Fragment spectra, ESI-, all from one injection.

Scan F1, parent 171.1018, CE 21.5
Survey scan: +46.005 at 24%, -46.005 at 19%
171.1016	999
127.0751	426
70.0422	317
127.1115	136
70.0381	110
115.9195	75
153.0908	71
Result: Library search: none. Formula: undetermined. Neutral losses: H2O to 153.0908, CO2 to 127.1115. Eluted at 1.9 min.

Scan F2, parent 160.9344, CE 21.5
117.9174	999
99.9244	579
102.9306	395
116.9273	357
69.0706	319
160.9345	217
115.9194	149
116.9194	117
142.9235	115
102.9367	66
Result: Likely inorganic or metal-containing ion. The spectrum may be mixed. Eluted at 2.0 min.

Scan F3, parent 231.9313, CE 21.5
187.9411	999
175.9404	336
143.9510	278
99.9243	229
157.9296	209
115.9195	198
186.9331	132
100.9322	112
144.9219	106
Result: Likely inorganic or metal-containing ion. Eluted at 1.9 min.

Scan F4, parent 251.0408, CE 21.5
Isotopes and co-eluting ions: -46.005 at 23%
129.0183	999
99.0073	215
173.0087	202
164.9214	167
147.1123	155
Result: Composition C8H11O9-; not identified further. A better scan would help confirm this. Eluted at 1.9 min.
Fragment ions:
129.0183 C5H5O4-
173.0087 C6H5O6- (C2H6O3 lost)

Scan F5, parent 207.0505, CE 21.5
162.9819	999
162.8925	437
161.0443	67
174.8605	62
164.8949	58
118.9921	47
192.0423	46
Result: Likely inorganic or metal-containing ion. The spectrum may be mixed. Eluted at 2.0 min.

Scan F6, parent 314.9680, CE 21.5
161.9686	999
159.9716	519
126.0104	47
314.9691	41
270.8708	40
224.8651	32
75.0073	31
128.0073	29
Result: Composition C13H8Cl3N2O-; not identified further. What was isolated is the M+2 isotope of that ion. The spectrum may be mixed. Eluted at 2.0 min.

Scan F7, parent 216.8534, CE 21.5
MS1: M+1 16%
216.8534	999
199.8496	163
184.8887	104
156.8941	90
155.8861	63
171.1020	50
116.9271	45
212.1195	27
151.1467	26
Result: Likely inorganic or metal-containing ion. Eluted at 1.9 min.

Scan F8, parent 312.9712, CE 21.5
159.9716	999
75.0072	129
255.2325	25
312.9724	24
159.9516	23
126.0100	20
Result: Likely Triclocarban, O=C(Nc1ccc(Cl)cc1)Nc1ccc(Cl)c(Cl)c1 (C13H9Cl3N2O, [M-H]-). Class: Benzene and substituted derivatives. The spectrum may be mixed. Eluted at 1.9 min.
Fragment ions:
159.9716 C6H4Cl2N-
312.9724 precursor
Possible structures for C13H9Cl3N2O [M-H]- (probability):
Triclocarban, O=C(Nc1ccc(Cl)cc1)Nc1ccc(Cl)c(Cl)c1, p=87%
other, p=13%

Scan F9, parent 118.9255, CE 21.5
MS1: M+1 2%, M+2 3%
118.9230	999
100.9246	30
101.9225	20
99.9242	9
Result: Likely inorganic or metal-containing ion. Eluted at 1.9 min.

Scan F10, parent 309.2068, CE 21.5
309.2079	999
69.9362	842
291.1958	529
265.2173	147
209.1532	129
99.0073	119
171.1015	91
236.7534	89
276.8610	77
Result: Composition C18H29O4-; not identified further. A better scan would help confirm this. The spectrum may be mixed. Eluted at 1.9 min.

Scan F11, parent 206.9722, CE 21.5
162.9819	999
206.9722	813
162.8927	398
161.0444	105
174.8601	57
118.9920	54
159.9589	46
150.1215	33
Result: Likely inorganic or metal-containing ion. The spectrum may be mixed. Eluted at 2.0 min.

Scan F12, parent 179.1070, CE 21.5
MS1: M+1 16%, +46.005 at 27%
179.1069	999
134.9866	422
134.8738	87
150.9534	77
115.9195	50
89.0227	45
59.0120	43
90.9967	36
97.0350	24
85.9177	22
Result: Likely inorganic or metal-containing ion. Eluted at 1.9 min.

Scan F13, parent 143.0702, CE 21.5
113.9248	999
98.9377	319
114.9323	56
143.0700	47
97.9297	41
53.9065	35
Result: Likely inorganic or metal-containing ion. The spectrum may be mixed. Eluted at 2.0 min.

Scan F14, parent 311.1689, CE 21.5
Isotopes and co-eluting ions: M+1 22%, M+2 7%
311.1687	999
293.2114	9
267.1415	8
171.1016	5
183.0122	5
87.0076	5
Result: Likely formula C17H28O3S ([M-H]-, ion C17H27O3S-). Class: Benzene and substituted derivatives. Eluted at 2.0 min.
Fragment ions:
171.1016 C9H15O3-
183.0122 C8H7O3S-
267.1415 C15H23O2S- (C2H4O lost)
311.1687 precursor

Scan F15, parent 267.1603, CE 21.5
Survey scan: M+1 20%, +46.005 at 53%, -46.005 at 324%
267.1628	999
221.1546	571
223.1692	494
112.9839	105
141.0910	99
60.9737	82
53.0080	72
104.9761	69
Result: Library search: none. Formula: undetermined. Neutral losses: CO2 to 223.1692, CH2O2 to 221.1546. Eluted at 1.9 min.

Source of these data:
Sample origin: Solanum lycopersicum
Instrument: Thermo Q Exactive Plus Orbitrap
Study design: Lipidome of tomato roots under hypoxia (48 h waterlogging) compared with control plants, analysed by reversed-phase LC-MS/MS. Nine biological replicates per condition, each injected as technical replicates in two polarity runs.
Sample: material: roots; strain: Moneymaker; method: C30 reversed phase, negative mode; treatment: control (no waterlogging); extract: isopropanol/chloroform/methanol lipid extraction
Project: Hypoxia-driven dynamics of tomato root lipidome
